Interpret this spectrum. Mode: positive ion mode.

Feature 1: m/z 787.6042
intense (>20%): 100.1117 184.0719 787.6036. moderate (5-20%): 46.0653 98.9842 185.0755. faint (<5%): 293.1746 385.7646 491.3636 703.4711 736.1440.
Low-mass fragments fit 100.1117 C6H14N+, 46.0653 C2H8N+. Formula: undetermined. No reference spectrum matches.

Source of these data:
Organism: Homo sapiens
Acquired on: 6545 Q-TOF LC/MS
Project: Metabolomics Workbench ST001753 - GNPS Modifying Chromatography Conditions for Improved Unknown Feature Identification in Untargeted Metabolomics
Tags: GNPS
Repository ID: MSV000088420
